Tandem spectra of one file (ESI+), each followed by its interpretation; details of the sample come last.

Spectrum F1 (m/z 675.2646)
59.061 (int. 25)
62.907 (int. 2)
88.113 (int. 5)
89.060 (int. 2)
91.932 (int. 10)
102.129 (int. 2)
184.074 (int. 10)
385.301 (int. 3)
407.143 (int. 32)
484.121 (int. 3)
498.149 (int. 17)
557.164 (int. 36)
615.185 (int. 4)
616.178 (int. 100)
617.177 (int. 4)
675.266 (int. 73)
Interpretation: Low-mass fragments fit 88.113 C5H14N+, 59.061 C2H7N2+. Formula: undetermined. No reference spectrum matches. RT = 5.2 min

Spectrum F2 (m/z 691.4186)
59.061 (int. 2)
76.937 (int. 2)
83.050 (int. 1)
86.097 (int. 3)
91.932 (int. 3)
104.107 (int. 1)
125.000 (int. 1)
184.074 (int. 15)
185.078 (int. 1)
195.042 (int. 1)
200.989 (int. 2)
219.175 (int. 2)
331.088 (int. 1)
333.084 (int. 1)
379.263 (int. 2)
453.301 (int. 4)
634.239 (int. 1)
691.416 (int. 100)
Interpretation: Low-mass fragments fit 104.107 C5H14NO+, 86.097 C5H12N+, 59.061 C2H7N2+. Formula: undetermined. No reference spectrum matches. RT = 5.2 min

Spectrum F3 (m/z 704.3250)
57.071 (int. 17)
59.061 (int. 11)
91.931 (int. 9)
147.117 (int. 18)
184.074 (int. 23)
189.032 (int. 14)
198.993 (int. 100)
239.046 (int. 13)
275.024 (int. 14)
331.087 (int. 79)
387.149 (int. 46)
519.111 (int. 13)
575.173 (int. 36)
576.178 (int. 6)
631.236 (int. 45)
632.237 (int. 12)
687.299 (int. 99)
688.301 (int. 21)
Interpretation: Precursor loses NH3 to 687.299. Tentative formulas, best first: C38H44F2N5O6+ 0.84. Under C38H44F2N5O6+: main product ions: 687.299 C38H41F2N4O6+, 632.237 C33H32F2N5O6+, 631.236 C34H33F2N4O6+, 575.173 C30H25F2N4O6+, 519.111 C26H17F2N4O6+, 147.117 C11H15+, 59.061 C2H7N2+, 57.071 C4H9+. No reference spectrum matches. RT = 5.2 min

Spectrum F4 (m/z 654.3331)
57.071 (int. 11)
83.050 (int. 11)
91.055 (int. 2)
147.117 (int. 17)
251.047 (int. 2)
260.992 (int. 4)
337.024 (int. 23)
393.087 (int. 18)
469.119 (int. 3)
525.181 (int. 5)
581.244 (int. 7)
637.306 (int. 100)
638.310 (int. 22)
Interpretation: [M+NH4]+ of C33H50O8P2; best candidate, uncertain: CC(C)(C)c1ccc(OP2(=O)OCC3(CO2)COP(=O)(Oc2ccc(C(C)(C)C)cc2C(C)(C)C)OC3)c(C(C)(C)C)c1. (p = 0.63). RT = 5.3 min.
Annotated peaks: 57.071: C4H9+ | 83.050: C5H7O+ | 147.117: C11H15+ | 393.087: C15H23O8P2+ | 525.181: C25H35O8P2+ (loss of C8H19N) | 581.244: C29H43O8P2+ (loss of C4H11N) | 637.306: C33H51O8P2+ (loss of NH3)
Ranked candidates for C33H50O8P2 [M+NH4]+: CC(C)(C)c1ccc(OP2(=O)OCC3(CO2)COP(=O)(Oc2ccc(C(C)(C)C)cc2C(C)(C)C)OC3)c(C(C)(C)C)c1: 0.63 | none of these: 0.37

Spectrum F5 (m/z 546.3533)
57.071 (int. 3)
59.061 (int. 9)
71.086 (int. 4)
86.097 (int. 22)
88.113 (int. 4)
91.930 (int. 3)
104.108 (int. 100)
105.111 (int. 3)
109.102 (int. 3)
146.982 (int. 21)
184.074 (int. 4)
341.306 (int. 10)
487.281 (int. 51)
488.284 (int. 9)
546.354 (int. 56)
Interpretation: Ion C26H54NNaO7P+, likely [M+Na]+ of C26H54NO7P; structure open. Class: Glycerophospholipids. (p = 0.98). RT = 5.2 min.
Annotated peaks: 86.097: C5H12N+ | 88.113: C5H14N+ | 104.108: C5H14NO+ | 146.982: C2H5NaO4P+ | 341.306: C21H41O3+ | 487.281: C23H45NaO7P+ (loss of C3H9N) | 546.354: C26H54NNaO7P+ precursor

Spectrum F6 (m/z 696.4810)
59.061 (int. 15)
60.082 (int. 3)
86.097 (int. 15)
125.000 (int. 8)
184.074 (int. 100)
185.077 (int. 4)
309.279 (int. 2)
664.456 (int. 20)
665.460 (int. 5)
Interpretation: Precursor loses CH4O to 664.456. Low-mass fragments fit 86.097 C5H12N+, 59.061 C2H7N2+. Formula: undetermined. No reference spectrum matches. RT = 5.2 min

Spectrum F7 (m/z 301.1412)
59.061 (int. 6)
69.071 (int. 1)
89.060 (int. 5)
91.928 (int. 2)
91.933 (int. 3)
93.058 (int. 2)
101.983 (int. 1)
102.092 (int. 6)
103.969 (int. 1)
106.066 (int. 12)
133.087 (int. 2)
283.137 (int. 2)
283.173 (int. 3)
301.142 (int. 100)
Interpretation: Low-mass fragments fit 106.066 C7H8N+, 89.060 C4H9O2+, 69.071 C5H9+, 59.061 C2H7N2+. Often a marker: 89.060 (polyethylene glycol unit); isomers are possible. Formula: undetermined. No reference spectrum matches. RT = 5.1 min

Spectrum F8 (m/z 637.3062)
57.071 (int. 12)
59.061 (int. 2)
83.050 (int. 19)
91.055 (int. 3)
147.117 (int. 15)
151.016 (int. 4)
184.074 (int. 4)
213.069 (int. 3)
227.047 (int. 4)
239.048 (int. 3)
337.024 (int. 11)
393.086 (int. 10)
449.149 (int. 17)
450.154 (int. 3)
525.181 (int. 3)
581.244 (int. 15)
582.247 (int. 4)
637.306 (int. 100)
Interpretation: Best ion formula, uncertain: C33H51O8P2+. (p = 0.76). RT = 5.2 min.
Annotated peaks: 57.071: C4H9+ | 83.050: C5H7O+ | 91.055: C7H7+ | 147.117: C11H15+ | 151.016: C4H8O4P+ | 213.069: C10H14O3P+ | 227.047: C10H12O4P+ | 239.048: C11H12O4P+ | 393.086: C15H23O8P2+ | 449.149: C19H31O8P2+ (loss of C14H20) | 525.181: C25H35O8P2+ (loss of C8H16) | 581.244: C29H43O8P2+ (loss of C4H8) | 637.306: C33H51O8P2+ precursor

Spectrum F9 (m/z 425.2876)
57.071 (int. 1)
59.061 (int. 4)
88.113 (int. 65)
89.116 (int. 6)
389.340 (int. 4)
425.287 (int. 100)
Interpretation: Low-mass fragments fit 88.113 C5H14N+, 59.061 C2H7N2+. Formula: undetermined. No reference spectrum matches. RT = 5.2 min

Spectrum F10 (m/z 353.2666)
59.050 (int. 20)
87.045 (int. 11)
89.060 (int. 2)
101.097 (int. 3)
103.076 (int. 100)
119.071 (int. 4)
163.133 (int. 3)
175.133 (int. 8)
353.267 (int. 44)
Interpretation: Tentative formulas, best first: C21H37O4+ 0.54. The first would be C21H36O4 as [M+H]+. Under C21H37O4+: fragment formulas: 175.133 C9H19O3+, 103.076 C5H11O2+, 87.045 C4H7O2+, 59.050 C3H7O+. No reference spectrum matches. RT = 5.2 min

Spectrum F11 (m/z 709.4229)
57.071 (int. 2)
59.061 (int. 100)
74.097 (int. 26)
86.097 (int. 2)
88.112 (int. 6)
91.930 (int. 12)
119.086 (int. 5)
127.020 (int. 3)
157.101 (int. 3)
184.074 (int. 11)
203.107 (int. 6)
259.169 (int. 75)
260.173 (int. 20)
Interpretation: Low-mass fragments fit 88.112 C5H14N+, 74.097 C4H12N+, 59.061 C2H7N2+. Formula: undetermined. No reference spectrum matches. RT = 5.1 min

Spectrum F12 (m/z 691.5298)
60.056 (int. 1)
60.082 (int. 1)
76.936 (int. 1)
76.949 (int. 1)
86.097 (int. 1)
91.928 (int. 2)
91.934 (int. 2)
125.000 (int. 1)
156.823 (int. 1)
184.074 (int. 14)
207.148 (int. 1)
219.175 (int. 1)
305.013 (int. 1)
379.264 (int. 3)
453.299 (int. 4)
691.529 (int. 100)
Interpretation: Low-mass fragments fit 86.097 C5H12N+, 60.082 C3H10N+. Formula: undetermined. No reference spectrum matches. RT = 5.3 min

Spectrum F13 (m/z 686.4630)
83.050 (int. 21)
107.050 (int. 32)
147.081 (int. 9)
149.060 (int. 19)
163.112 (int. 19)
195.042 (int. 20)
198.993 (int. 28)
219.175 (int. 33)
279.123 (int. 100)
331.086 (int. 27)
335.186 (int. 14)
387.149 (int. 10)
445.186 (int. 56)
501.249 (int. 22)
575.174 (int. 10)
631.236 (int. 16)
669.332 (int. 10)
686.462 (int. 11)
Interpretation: Ion C40H64NO8+, likely [M+NH4]+ of C40H60O8; structure open. Class: Benzene and substituted derivatives. (p = 0.90). RT = 5.2 min.
Annotated peaks: 83.050: C5H7O+ | 107.050: C7H7O+ | 147.081: C10H11O+ | 149.060: C9H9O2+ | 163.112: C11H15O+ | 219.175: C15H23O+ | 279.123: C15H19O5+ | 335.186: C19H27O5+ | 445.186: C24H29O8+ | 501.249: C28H37O8+ (loss of C12H27N) | 686.462: C40H64NO8+ precursor
Ranked candidates for C40H60O8 [M+NH4]+: CC(C)(C)c1cc(CCC(=O)OCC2(COC(=O)CCc3cc(C(C)(C)C)c(O)c(C(C)(C)C)c3)COCOC2)cc(C(C)(C)C)c1O (in silico): 0.19 | CC(COC=O)(COC(=O)CCc1cc(C(C)(C)C)c(O)c(C(C)(C)C)c1)COC(=O)CCc1cc(C(C)(C)C)c(O)c(C(C)(C)C)c1: 0.05 | none of these: 0.76

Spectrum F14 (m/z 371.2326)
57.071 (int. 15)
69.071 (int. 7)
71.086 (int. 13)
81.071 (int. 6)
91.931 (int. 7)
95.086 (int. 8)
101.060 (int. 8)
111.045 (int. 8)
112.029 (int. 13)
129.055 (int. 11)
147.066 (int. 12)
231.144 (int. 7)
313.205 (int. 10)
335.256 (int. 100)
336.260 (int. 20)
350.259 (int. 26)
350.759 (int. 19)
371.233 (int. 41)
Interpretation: Ion C19H37ClNaO3+, likely [M+Na]+ of C19H37ClO3; structure open. This scan alone may not settle the call. (p = 0.85). RT = 5.2 min.
Annotated peaks: 57.071: C4H9+ | 69.071: C5H9+ | 71.086: C5H11+ | 81.071: C6H9+ | 95.086: C7H11+ | 101.060: C5H9O2+ | 335.256: C19H36NaO3+ (loss of HCl) | 371.233: C19H37ClNaO3+ precursor
Ranked candidates for C19H37ClO3 [M+Na]+: methyl 9-chloro-10-hydroxyoctadecanoate, CCCCCCCCC(O)C(Cl)CCCCCCCC(=O)OC: 0.09 | methyl 10-chloro-9-hydroxyoctadecanoate, CCCCCCCCC(Cl)C(O)CCCCCCCC(=O)OC: 0.08 | (3-chloro-2-hydroxypropyl) hexadecanoate, CCCCCCCCCCCCCCCC(=O)OCC(O)CCl: 0.06 | methyl 11-chloro-12-hydroxyoctadecanoate, CCCCCCC(O)C(Cl)CCCCCCCCCC(=O)OC: 0.05 | methyl 12-chloro-11-hydroxyoctadecanoate, CCCCCCC(Cl)C(O)CCCCCCCCCC(=O)OC: 0.04 | none of these: 0.68

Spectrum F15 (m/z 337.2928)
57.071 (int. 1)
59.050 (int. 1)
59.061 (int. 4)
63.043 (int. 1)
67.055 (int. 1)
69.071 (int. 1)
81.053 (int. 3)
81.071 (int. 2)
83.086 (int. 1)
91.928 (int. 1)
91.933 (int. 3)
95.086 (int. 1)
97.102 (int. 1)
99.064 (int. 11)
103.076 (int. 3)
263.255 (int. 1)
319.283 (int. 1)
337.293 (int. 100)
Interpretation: Precursor loses H2O to 319.283. Low-mass fragments fit 97.102 C7H13+, 95.086 C7H11+, 83.086 C6H11+, 81.071 C6H9+, 69.071 C5H9+, 67.055 C5H7+, 59.061 C2H7N2+, 59.050 C3H7O+, 57.071 C4H9+. Formula: undetermined. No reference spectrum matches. RT = 5.3 min

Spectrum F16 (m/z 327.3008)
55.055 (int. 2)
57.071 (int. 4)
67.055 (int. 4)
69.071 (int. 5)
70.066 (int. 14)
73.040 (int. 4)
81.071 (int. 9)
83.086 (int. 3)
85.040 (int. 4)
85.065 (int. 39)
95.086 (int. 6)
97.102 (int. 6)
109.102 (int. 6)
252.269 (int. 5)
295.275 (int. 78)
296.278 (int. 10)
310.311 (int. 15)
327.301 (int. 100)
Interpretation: Ion C19H39N2O2+, likely [M+H]+ of C19H38N2O2; structure open. (p = 0.85). RT = 5.2 min.
Annotated peaks: 57.071: C4H9+ | 67.055: C5H7+ | 69.071: C5H9+ | 70.066: C4H8N+ | 73.040: C2H5N2O+ | 81.071: C6H9+ | 83.086: C6H11+ | 85.040: C3H5N2O+ | 85.065: C5H9O+ | 95.086: C7H11+ | 97.102: C7H13+ | 109.102: C8H13+ | 252.269: C17H34N+ (loss of C2H5NO2) | 295.275: C18H35N2O+ (loss of CH4O) | 327.301: C19H39N2O2+ precursor

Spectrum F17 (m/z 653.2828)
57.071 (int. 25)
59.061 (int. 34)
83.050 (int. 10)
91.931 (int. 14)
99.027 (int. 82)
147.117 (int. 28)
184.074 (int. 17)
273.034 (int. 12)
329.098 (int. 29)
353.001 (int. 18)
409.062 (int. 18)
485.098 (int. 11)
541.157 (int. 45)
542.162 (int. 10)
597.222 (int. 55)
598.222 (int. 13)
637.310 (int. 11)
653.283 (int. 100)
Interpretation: Precursor loses C4H8 to 597.222. Low-mass fragments fit 59.061 C2H7N2+, 57.071 C4H9+. Formula: undetermined. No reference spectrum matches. RT = 5.2 min

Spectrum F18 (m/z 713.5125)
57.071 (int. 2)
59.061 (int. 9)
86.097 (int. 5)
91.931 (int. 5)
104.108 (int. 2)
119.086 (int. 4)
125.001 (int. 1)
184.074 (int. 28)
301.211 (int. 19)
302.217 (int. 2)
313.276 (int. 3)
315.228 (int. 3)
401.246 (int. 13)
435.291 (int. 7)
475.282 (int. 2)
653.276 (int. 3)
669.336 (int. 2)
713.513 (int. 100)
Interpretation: Low-mass fragments fit 119.086 C9H11+, 104.108 C5H14NO+, 86.097 C5H12N+, 59.061 C2H7N2+, 57.071 C4H9+. Formula: undetermined. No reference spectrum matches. RT = 5.3 min

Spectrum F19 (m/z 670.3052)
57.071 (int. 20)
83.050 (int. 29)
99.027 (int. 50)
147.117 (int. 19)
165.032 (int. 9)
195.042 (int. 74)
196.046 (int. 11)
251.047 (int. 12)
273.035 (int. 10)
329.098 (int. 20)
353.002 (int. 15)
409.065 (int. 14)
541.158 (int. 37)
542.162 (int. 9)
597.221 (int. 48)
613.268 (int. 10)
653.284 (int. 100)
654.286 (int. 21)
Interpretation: Precursor loses NH3 to 653.284. Low-mass fragments fit 147.117 C11H15+, 57.071 C4H9+. Formula: undetermined. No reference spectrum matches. RT = 5.1 min

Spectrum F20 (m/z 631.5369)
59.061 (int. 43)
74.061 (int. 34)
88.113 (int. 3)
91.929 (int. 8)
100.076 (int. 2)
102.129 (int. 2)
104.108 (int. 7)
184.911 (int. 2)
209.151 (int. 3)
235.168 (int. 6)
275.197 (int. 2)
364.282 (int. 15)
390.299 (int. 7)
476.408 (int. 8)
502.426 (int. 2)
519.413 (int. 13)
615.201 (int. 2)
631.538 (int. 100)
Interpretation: Low-mass fragments fit 104.108 C5H14NO+, 88.113 C5H14N+, 74.061 C3H8NO+, 59.061 C2H7N2+. Often a marker: 104.108 (choline); isomers are possible. Tentative formulas, best first: C36H76N2O2PS+ 0.69. The first would be C36H75N2O2PS as [M+H]+. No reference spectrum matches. RT = 5.0 min

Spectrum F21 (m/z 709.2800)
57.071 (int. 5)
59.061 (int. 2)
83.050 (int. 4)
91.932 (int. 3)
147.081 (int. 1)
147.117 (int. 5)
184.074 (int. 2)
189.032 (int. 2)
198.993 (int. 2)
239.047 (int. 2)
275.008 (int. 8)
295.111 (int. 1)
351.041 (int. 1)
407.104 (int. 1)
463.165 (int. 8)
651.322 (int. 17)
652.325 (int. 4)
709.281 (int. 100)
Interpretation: Low-mass fragments fit 59.061 C2H7N2+, 57.071 C4H9+. Formula: undetermined. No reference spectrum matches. RT = 5.2 min

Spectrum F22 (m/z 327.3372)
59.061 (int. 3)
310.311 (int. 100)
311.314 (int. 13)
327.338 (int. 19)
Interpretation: Ion C20H43N2O+, likely [M+H]+ of C20H42N2O; structure open. Class: Fatty Acyls. (p = 0.99). RT = 5.1 min.
Annotated peaks: 310.311: C20H40NO+ (loss of NH3) | 327.338: C20H43N2O+ precursor
Ranked candidates for C20H42N2O [M+H]+: palmitoylputrescine, CCCCCCCCCCCCCCCC(=O)NCCCCN: 0.30 | N-(2-aminoethyl)octadecanamide, CCCCCCCCCCCCCCCCCC(=O)NCCN: 0.04 | none of these: 0.66

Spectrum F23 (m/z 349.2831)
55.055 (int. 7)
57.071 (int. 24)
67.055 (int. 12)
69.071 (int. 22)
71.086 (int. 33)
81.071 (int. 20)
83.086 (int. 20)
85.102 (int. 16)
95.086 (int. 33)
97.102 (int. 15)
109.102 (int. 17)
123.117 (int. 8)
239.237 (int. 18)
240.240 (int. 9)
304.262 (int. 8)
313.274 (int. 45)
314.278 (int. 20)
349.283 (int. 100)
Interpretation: Ion C19H38N2NaO2+, likely [M+Na]+ of C19H38N2O2; structure open. This ion alone may not settle the call. (p = 0.79). RT = 5.2 min.
Annotated peaks: 55.055: C4H7+ | 57.071: C4H9+ | 67.055: C5H7+ | 69.071: C5H9+ | 71.086: C5H11+ | 81.071: C6H9+ | 83.086: C6H11+ | 85.102: C6H13+ | 95.086: C7H11+ | 97.102: C7H13+ | 109.102: C8H13+ | 123.117: C9H15+ | 239.237: C16H31O+ (loss of C3H7N2NaO) | 304.262: C18H35NNaO+ (loss of CH3NO) | 349.283: C19H38N2NaO2+ precursor

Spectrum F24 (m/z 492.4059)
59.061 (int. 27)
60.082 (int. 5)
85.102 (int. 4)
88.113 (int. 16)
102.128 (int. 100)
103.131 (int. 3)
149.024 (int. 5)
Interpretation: Best ion formula, uncertain: C30H54NO4+. (p = 0.65). RT = 5.1 min.
Annotated peaks: 60.082: C3H10N+ | 88.113: C5H14N+ | 102.128: C6H16N+ | 149.024: C8H5O3+

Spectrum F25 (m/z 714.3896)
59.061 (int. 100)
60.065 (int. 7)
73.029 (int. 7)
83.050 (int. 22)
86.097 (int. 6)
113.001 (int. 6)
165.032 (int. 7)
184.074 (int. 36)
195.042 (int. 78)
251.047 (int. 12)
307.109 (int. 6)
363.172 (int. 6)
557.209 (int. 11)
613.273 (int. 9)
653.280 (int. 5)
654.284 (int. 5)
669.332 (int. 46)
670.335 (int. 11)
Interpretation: Precursor loses C2H7N to 669.332. Low-mass fragments fit 86.097 C5H12N+, 73.029 C3H5O2+, 59.061 C2H7N2+. Formula: undetermined. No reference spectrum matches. RT = 5.2 min

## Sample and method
Organism or sample type: Homo sapiens
Instrument: Q-Exactive
Study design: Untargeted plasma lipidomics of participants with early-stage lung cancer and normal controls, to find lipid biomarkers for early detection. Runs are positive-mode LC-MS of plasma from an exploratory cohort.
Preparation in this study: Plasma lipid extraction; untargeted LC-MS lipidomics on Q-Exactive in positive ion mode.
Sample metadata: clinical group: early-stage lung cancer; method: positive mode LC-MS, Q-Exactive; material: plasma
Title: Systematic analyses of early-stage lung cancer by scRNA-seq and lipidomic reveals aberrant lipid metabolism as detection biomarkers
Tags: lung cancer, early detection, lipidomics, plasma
